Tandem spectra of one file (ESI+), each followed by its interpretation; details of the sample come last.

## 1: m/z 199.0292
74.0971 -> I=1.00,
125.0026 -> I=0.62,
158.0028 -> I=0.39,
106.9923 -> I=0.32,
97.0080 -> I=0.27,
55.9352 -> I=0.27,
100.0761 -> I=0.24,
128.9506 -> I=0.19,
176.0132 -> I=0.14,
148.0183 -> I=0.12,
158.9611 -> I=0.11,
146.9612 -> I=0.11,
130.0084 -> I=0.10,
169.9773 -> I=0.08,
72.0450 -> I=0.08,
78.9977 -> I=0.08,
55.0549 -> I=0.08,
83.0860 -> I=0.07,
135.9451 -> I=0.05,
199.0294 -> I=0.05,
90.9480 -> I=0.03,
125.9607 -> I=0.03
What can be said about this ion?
Reads as inorganic or metal-containing ion. This scan alone may not settle the call. (p = 0.78). Retention time: 789 s.

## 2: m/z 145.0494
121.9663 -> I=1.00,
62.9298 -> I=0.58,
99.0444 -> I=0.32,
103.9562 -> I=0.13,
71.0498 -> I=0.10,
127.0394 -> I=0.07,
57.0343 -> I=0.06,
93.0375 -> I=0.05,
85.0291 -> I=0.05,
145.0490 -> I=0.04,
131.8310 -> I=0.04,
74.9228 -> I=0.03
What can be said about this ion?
The ion is C6H9O4+. Much of the strong signal is not assigned to this ion. Retention time: 792 s.

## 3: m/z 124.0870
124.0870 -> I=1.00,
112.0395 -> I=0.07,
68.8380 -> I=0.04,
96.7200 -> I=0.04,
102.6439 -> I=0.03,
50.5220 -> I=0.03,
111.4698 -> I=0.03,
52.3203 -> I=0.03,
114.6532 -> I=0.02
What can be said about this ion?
Ion formula probably C6H10N3+. This scan alone may not settle the call. Retention time: 786 s.

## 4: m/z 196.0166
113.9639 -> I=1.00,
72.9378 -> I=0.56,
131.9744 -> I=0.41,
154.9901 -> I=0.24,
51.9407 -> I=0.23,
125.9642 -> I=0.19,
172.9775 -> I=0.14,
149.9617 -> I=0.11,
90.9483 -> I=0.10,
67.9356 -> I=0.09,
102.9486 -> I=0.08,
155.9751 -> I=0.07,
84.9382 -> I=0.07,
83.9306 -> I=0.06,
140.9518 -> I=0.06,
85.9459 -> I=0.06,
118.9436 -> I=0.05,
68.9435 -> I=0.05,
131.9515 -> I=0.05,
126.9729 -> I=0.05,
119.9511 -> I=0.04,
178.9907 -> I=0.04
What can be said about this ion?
Reads as inorganic or metal-containing ion. (p = 0.80). Retention time: 788 s.

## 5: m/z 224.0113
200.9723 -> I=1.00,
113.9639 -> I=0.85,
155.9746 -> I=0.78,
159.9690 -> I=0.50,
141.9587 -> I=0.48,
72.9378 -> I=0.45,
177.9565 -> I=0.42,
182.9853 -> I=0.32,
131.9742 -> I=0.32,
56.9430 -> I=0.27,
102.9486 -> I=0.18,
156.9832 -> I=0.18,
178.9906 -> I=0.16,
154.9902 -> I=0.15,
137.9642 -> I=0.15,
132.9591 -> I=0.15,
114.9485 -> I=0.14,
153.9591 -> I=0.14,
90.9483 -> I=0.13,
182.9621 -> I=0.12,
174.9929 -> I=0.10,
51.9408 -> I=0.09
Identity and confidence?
Reads as inorganic or metal-containing ion. (p = 0.80). Retention time: 787 s.

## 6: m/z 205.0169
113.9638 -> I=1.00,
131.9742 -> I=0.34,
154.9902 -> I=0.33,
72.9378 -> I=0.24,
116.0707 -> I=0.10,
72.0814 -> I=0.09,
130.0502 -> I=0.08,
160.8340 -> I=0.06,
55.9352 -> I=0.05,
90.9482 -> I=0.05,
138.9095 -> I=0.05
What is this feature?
Reads as inorganic or metal-containing ion. (p = 0.80). Retention time: 783 s.

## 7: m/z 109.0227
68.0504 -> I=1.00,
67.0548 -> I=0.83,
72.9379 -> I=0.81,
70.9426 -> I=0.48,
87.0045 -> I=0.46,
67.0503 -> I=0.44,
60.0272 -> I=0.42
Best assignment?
Reads as inorganic or metal-containing ion. This scan alone may not settle the call. (p = 0.77). Retention time: 783 s.

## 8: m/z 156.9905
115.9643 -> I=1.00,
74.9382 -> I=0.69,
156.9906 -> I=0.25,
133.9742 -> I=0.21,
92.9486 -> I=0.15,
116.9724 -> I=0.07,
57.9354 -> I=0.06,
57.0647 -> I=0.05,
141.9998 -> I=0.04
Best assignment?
Reads as inorganic or metal-containing ion. (p = 0.80). Retention time: 785 s.

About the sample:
Species: Mus musculus
MS platform: Q Exactive
Preparation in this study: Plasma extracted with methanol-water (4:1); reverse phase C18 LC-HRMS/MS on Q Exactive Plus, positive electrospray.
Sample: extract: methanol-water (4:1); strain: C57Bl/6j; method: C18 positive, Q Exactive Plus; material: blood plasma; treatment: antibiotics; health: healthy
Title: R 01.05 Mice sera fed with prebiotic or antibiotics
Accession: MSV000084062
